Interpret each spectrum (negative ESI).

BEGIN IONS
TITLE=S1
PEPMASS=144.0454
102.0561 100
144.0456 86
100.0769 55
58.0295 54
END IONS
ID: Composition C9H6NO-; not identified further. Possibly formed in the source.

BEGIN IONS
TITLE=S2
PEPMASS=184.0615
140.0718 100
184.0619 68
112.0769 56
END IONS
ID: Assigned ions: 140.0718 C7H10NO2-, 112.0769 C6H10NO-. Ion C8H10NO4-, likely [M-H]- of C8H11NO4; structure open.
Ranked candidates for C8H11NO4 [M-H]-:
Eglumegad, NC1(C(=O)O)CCC2C(C(=O)O)C21: 0.16
not listed: 0.84

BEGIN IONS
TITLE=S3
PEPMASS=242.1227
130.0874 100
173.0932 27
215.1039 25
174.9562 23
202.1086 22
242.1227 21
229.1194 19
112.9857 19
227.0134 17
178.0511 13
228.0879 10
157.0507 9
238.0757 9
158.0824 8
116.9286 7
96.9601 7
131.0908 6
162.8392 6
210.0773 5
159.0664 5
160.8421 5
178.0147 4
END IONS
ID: Ion C11H17N2O4-, likely [M-H]- of C11H18N2O4; structure open. Likely class: Carboxylic acids and derivatives. What was isolated is the M+1 isotope of that ion.

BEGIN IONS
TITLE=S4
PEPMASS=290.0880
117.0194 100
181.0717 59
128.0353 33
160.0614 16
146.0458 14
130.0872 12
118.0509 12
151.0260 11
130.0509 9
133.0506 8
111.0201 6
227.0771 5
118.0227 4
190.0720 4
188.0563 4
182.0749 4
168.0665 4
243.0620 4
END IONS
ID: Fragment formulas: 181.0717 C6H13O6-, 160.0614 C6H10NO4-, 146.0458 C5H8NO4-, 130.0872 C6H12NO2-, 128.0353 C5H6NO3-, 117.0194 C4H5O4-. [M-H]- of C11H17NO8; a weak lead is CC(NC(CCOC(=O)CCC(=O)O)C(=O)O)C(=O)O or something close to it.
Ranked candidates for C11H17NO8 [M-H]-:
CC(NC(CCOC(=O)CCC(=O)O)C(=O)O)C(=O)O: 0.32
CC(O)C(=O)NC(CCOC(=O)CCC(=O)O)C(=O)O (in silico): 0.06
not listed: 0.62

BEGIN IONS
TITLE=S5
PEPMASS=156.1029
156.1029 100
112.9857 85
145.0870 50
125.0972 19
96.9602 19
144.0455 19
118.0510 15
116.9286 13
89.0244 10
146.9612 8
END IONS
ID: Ion formula probably C8H14NO2-. Much of the strong signal is not assigned to this ion.

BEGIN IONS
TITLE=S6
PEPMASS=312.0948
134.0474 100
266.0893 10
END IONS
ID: Composition C11H14N5O6-; not identified further. Likely class: Purine nucleosides.

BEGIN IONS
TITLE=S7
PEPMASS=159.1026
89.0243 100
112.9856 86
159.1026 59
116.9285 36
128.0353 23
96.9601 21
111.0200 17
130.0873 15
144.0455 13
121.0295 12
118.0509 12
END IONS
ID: Composition C8H15O3-; not identified further. A better scan would help confirm this. Much of the strong signal is not assigned to this ion.

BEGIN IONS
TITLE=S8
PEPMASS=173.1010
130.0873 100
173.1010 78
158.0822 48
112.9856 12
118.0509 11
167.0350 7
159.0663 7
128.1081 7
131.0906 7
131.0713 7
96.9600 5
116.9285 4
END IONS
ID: Ion C8H14NO3-, likely [M-H]- of C8H15NO3; structure open. What was isolated is the M+1 isotope of that ion.
